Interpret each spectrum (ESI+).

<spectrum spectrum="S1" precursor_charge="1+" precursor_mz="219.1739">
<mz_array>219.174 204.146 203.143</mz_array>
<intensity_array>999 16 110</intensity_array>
<assignment>"C15H23O+ (precursor)" "" "C14H19O+ (loss of CH4)"</assignment>
</spectrum>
Ion formula probably C15H23O+. A better scan would help confirm this. Confidence 0.84. RT = 3725 s

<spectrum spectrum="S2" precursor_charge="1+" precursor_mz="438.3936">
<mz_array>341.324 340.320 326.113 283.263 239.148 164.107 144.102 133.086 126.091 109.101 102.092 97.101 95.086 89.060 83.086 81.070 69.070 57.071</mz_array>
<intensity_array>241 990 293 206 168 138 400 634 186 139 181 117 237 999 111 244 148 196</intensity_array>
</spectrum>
Small ions: 144.102 C7H14NO2+, 133.086 C6H13O3+, 126.091 C7H12NO+, 109.101 C8H13+, 102.092 C5H12NO+, 97.101 C7H13+, 95.086 C7H11+, 89.060 C4H9O2+, 83.086 C6H11+, 81.070 C6H9+. Commonly read as 133.086 (polyethylene glycol unit), 89.060 (polyethylene glycol unit), though other structures fit. RT = 3725 s

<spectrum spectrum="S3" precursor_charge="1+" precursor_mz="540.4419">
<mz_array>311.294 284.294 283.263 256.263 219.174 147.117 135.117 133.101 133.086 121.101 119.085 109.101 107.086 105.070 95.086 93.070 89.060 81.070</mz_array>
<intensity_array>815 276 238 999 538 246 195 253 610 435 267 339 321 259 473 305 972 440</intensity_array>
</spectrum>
Small ions: 147.117 C11H15+, 135.117 C10H15+, 133.101 C10H13+, 133.086 C6H13O3+, 121.101 C9H13+, 119.085 C9H11+, 109.101 C8H13+, 107.086 C8H11+, 105.070 C8H9+, 95.086 C7H11+, 93.070 C7H9+, 89.060 C4H9O2+, 81.070 C6H9+. Commonly read as 133.086 (polyethylene glycol unit), 89.060 (polyethylene glycol unit), though other structures fit. RT = 3726 s

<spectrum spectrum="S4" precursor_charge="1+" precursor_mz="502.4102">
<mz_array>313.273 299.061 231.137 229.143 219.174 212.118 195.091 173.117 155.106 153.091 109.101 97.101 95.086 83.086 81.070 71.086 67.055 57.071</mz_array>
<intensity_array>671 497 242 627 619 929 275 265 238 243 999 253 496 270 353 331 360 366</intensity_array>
<assignment>"" "" "C15H19O2+" "C12H21O4+" "C15H23O+" "" "" "C9H17O3+" "C9H15O2+" "C9H13O2+" "C8H13+" "C7H13+" "C7H11+" "C6H11+" "C6H9+" "C5H11+" "C5H7+" "C4H9+"</assignment>
</spectrum>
Ion formula probably C28H56NO6+. Confidence 0.57. RT = 3726 s

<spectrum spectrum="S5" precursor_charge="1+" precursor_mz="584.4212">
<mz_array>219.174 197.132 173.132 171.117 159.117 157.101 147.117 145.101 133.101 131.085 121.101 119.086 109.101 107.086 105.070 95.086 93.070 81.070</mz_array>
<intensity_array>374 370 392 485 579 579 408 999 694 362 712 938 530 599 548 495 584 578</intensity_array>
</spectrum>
Small ions: 173.132 C13H17+, 171.117 C13H15+, 159.117 C12H15+, 157.101 C12H13+, 147.117 C11H15+, 145.101 C11H13+, 133.101 C10H13+, 131.085 C10H11+, 121.101 C9H13+, 119.086 C9H11+, 109.101 C8H13+, 107.086 C8H11+, 105.070 C8H9+, 95.086 C7H11+, 93.070 C7H9+, 81.070 C6H9+. RT = 3727 s

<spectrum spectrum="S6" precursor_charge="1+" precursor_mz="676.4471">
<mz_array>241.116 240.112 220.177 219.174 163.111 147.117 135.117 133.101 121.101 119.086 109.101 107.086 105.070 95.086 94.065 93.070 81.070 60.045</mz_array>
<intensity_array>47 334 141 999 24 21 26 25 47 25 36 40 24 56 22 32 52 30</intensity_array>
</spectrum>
Small ions: 95.086 C7H11+, 81.070 C6H9+. RT = 3727 s

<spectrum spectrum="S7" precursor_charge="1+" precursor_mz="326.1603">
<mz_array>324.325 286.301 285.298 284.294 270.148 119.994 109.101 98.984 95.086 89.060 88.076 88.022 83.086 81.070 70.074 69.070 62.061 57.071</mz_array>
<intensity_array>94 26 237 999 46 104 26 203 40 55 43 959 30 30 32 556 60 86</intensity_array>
<assignment>"" "" "" "" "" "C3H6NS2+" "" "" "C7H11+" "" "C4H10NO+" "C3H6NS+" "" "" "" "C5H9+" "C2H8NO+" "C4H9+"</assignment>
</spectrum>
Ion C17H28NOS2+, likely [M+H]+ of C17H27NOS2; structure open. Confidence 0.87. RT = 3727 s.
Ranked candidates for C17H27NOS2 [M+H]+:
CN(C)C(=S)Sc1cc(C(C)(C)C)c(O)c(C(C)(C)C)c1: 58%
other: 42%

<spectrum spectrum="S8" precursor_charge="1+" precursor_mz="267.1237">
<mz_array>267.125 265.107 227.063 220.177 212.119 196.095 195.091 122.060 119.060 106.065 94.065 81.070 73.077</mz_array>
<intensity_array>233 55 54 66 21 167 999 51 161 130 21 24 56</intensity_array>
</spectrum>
Tentative formulas, best first: C15H15N4O+ 0.82. If right, neutral C15H14N4O, [M+H]+. Assuming C15H15N4O+: fragment formulas: 195.091 C13H11N2+, 122.060 C7H8NO+, 119.060 C7H7N2+, 106.065 C7H8N+, 73.077 C3H9N2+. RT = 3727 s

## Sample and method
Organism or sample type: Nelumbo nucifera
MS platform: Q Exactive
Study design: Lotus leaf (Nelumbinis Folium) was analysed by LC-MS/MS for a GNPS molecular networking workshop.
Sample: material: leaf; method: Q Exactive
Study: Workshop molecular network
Repository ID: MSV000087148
